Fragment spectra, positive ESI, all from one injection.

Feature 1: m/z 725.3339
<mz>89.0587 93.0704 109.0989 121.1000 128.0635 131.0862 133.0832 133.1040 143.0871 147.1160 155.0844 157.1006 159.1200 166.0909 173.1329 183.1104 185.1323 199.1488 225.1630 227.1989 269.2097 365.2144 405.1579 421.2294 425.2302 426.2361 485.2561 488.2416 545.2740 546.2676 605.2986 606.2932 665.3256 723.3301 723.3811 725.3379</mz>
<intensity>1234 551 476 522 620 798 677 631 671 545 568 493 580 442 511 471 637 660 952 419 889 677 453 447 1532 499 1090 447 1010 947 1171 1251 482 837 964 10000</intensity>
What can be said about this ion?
Fragments with one fitting formula: 157.1006 C12H13+, 155.0844 C12H11+, 147.1160 C11H15+, 121.1000 C9H13+, 93.0704 C7H9+, 89.0587 C4H9O2+. Possible markers: 89.0587 (polyethylene glycol unit). Eluted at 259 s.

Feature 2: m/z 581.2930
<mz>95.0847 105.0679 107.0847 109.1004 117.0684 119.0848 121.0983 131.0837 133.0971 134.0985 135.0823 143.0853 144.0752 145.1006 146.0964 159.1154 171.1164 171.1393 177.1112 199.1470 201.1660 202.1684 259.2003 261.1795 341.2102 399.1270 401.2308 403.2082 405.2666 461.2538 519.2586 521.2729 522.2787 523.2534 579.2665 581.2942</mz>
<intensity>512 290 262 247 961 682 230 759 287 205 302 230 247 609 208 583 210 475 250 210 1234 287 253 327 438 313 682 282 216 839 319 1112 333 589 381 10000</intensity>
<ion>"C7H11+" "" "C8H11+" "C8H13+" "C9H9+" "C9H11+" "" "" "" "" "" "C11H11+" "" "C11H13+" "" "C12H15+" "C13H15+" "" "C8H17O4+" "C15H19+" "" "" "C16H28NaO+" "C15H26NaO2+" "" "C18H23O10+" "" "C21H32NaO6+" "" "C26H37O7+" "" "" "" "" "" "C28H46NaO11+ precursor"</ion>
Annotation?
Ion formula probably C28H46NaO11+. A better scan would help confirm this. Estimated probability 0.75. Eluted at 261 s.

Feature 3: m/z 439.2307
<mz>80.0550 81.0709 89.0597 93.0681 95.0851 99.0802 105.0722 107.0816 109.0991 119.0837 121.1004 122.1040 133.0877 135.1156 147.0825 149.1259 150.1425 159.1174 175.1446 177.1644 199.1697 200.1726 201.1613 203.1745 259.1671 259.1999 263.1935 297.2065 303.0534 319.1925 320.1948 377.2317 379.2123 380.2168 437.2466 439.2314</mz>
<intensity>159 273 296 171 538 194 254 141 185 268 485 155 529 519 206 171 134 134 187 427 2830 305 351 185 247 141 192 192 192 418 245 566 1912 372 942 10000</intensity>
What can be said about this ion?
Fragments with one fitting formula: 135.1156 C10H15+, 121.1004 C9H13+, 95.0851 C7H11+, 89.0597 C4H9O2+. Eluted at 274 s.

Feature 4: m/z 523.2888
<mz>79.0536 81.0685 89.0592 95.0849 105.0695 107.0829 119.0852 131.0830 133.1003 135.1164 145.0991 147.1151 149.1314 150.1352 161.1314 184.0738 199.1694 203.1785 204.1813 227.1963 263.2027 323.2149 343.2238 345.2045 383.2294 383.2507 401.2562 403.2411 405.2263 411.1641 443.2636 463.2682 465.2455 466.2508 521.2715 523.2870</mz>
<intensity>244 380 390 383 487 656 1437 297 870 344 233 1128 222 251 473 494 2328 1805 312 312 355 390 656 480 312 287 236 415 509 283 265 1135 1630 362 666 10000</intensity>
<ion>"C6H7+" "C6H9+" "C4H9O2+" "C7H11+" "C8H9+" "" "C9H11+" "" "C10H13+" "C10H15+" "" "C11H15+" "C11H17+" "" "C12H17+" "" "C12H23O2+" "C15H23+" "" "" "" "" "C20H32NaO3+" "" "" "" "" "C22H36NaO5+" "C23H33O6+" "" "C23H39O8+" "C26H39O7+" "" "" "" "C26H44NaO9+ precursor"</ion>
What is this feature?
Ion formula probably C26H44NaO9+. A better scan would help confirm this. Estimated probability 0.74. Eluted at 277 s.

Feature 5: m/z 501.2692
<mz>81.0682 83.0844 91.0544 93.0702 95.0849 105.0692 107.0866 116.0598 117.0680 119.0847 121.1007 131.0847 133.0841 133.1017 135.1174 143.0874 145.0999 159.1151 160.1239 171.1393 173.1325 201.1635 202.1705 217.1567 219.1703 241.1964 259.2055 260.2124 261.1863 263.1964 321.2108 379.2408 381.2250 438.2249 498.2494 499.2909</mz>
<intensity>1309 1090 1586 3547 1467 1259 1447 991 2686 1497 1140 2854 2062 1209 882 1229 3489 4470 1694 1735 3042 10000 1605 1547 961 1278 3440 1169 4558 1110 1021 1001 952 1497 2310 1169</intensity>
<ion>"" "C6H11+" "C7H7+" "C7H9+" "C7H11+" "C8H9+" "" "" "" "C9H11+" "C9H13+" "C10H11+" "" "" "" "" "C11H13+" "C12H15+" "C12H16+•" "" "C13H17+" "C15H21+" "C15H22+•" "C15H21O+" "" "" "C18H27O+" "C18H28O+•" "" "" "" "" "C21H33O6+" "C23H34O8+•" "" ""</ion>
Which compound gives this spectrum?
Ion C25H41O10+, likely [M+H]+ of C25H40O10; structure open. A better scan would help confirm this. Estimated probability 0.76. Eluted at 257 s.

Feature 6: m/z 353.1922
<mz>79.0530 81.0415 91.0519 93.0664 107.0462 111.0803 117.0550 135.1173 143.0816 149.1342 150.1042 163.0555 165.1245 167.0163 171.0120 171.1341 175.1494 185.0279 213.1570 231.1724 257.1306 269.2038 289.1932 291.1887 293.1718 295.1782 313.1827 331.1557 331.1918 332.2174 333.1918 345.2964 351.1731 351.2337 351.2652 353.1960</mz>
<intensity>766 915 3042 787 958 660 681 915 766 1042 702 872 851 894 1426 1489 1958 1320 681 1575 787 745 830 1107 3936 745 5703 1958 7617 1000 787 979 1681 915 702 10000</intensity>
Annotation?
Fragments with one fitting formula: 117.0550 C5H9O3+, 111.0803 C7H11O+. Eluted at 258 s.

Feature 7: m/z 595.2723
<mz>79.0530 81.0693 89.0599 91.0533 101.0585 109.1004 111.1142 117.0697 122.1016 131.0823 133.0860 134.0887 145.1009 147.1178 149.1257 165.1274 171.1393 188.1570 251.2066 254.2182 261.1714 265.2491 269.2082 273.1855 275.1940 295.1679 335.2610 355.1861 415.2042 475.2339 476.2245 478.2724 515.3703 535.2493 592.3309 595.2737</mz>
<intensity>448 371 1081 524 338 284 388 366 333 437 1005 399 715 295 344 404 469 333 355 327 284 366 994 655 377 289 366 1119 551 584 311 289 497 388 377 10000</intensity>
<ion>"C6H7+" "C6H9+" "C4H9O2+" "C7H7+" "C5H9O2+" "C8H13+" "" "C9H9+" "" "" "C6H13O3+" "" "C11H13+" "" "" "C11H17O+" "" "" "" "" "" "C16H34NaO+" "" "" "" "C20H23O2+" "" "C20H28NaO4+" "" "" "C22H36O11+•" "" "" "C26H40NaO10+" "" "C28H44NaO12+ precursor"</ion>
Annotation?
Ion formula probably C28H44NaO12+. Estimated probability 0.77. Eluted at 259 s.

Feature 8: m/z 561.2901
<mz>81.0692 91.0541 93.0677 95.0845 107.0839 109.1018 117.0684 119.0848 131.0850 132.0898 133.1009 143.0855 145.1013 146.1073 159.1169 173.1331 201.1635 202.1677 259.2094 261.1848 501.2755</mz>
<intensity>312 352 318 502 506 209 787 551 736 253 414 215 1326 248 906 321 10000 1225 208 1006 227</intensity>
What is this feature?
Fragments with one fitting formula: 159.1169 C12H15+, 145.1013 C11H13+, 131.0850 C10H11+, 119.0848 C9H11+, 95.0845 C7H11+. Eluted at 264 s.

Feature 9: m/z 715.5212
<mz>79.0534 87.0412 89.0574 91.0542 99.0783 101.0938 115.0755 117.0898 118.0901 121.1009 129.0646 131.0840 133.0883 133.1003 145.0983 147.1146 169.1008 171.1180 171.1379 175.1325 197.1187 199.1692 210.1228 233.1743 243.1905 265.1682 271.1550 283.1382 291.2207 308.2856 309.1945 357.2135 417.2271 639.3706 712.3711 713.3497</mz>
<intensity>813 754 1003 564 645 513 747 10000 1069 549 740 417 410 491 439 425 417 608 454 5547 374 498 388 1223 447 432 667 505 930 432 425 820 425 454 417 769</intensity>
<ion>"C6H7+" "" "" "C7H7+" "" "" "C6H11O2+" "C6H13O2+" "" "C9H13+" "" "C10H11+" "" "C10H13+" "" "" "C13H13+" "" "C10H19O2+" "C9H19O3+" "" "C12H23O2+" "" "C12H25O4+" "" "" "" "C11H23O8+" "" "" "" "" "" "" "" ""</ion>
What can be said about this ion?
[M+H]+ of C36H74O13; a weak lead is PPG (12), CC(O)COC(C)COC(C)COC(C)COC(C)COC(C)COC(C)COC(C)COC(C)COC(C)COC(C)COC(C)CO or something close to it. Estimated probability 0.58. Eluted at 262 s.
Possible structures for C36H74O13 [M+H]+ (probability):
- PPG (12), CC(O)COC(C)COC(C)COC(C)COC(C)COC(C)COC(C)COC(C)COC(C)COC(C)COC(C)COC(C)CO: 0.43
- something else: 0.57

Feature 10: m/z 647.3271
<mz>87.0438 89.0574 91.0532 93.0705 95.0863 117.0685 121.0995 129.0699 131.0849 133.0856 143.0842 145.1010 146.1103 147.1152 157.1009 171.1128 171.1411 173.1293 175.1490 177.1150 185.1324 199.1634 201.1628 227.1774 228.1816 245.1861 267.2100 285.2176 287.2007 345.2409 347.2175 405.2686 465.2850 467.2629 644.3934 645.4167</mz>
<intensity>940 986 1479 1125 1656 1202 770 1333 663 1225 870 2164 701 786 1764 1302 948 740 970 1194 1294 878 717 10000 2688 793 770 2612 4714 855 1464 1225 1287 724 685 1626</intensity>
<ion>"C4H7O2+" "" "C7H7+" "" "" "C9H9+" "" "C10H9+" "C10H11+" "C6H13O3+" "C11H11+" "C11H13+" "" "C11H15+" "C12H13+" "" "" "" "" "" "C14H17+" "" "C15H21+" "C17H23+" "" "" "C20H27+" "" "C19H27O2+" "C22H33O3+" "" "" "C26H41O7+" "C25H39O8+" "" ""</ion>
Best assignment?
Ion formula probably C31H51O14+. This ion alone may not settle the call. Estimated probability 0.60. Eluted at 277 s.

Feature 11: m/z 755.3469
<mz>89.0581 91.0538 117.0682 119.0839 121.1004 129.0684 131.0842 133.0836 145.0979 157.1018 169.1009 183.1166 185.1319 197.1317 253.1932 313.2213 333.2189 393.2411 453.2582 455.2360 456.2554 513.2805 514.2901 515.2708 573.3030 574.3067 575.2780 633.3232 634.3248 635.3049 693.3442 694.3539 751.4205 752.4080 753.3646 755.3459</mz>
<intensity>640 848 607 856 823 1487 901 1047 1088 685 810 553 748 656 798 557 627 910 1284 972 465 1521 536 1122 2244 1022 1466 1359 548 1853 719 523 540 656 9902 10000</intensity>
<ion>"" "C7H7+" "" "C9H11+" "C9H13+" "C10H9+" "C10H11+" "" "" "" "C13H13+" "C14H15+" "C14H17+" "C15H17+" "C19H25+" "" "" "C26H33O3+" "C26H38NaO5+" "C25H36NaO6+" "" "C28H42NaO7+" "" "" "" "" "C29H44NaO10+" "" "" "C33H47O12+" "C34H54NaO13+" "" "" "" "" "C35H56NaO16+ precursor"</ion>
Annotation?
Ion formula probably C35H56NaO16+. The call may need more than this one scan. Estimated probability 0.69. Eluted at 276 s.

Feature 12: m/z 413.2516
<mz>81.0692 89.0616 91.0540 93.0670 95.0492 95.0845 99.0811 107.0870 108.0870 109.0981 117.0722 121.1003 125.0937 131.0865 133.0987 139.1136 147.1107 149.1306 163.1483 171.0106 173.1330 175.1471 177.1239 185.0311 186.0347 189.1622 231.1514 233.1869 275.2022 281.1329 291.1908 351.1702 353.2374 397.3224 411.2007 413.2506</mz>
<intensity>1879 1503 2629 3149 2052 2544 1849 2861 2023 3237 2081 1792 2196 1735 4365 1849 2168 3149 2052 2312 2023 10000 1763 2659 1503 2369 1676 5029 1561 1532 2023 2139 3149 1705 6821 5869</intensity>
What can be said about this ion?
Ion formula probably C22H37O7+. A better scan would help confirm this. Some main peaks are unassigned, so the spectrum may be mixed. Eluted at 258 s.

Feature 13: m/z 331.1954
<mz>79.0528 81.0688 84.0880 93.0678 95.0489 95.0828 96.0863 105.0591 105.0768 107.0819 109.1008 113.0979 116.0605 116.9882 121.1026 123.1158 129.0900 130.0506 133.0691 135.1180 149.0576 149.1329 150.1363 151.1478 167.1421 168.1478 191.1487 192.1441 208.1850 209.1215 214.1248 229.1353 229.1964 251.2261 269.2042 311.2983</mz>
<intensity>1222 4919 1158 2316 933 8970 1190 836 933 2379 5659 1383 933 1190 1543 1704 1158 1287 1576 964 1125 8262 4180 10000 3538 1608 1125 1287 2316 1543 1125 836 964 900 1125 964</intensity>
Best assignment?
Fragments with one fitting formula: 151.1478 C11H19+, 123.1158 C9H15+, 109.1008 C8H13+, 81.0688 C6H9+. Eluted at 257 s.

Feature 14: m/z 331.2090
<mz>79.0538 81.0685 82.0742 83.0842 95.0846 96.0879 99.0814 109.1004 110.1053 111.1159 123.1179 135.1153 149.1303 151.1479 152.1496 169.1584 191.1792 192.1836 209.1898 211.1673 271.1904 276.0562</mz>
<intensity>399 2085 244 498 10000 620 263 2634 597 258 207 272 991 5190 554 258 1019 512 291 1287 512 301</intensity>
<ion>"" "C6H9+" "" "C6H11+" "C7H11+" "" "" "C8H13+" "" "" "" "" "" "C11H19+" "" "" "C14H23+" "" "" "C13H23O2+" "C15H27O4+" ""</ion>
What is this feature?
Ion formula probably C17H31O6+. Estimated probability 0.68. Eluted at 261 s.

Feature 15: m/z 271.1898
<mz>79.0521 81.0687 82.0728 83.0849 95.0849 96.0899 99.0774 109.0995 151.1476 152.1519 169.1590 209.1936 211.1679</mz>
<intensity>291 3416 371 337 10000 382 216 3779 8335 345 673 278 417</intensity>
<ion>"" "C6H9+" "" "" "C7H11+" "" "" "" "C11H19+" "" "" "" "C13H23O2+"</ion>
Identity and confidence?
Ion C15H27O4+, likely [M+H]+ of C15H26O4; structure open. Estimated probability 0.88. Eluted at 261 s.

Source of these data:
Sample origin: Homo sapiens
Mass spectrometer: maXis
Method: RP C18 LC-MS/MS positive, maXis qTOF
Extract: 90% ethanol
Material: feces (swab extract)
Title: AMG 500 antibiotics 09222016
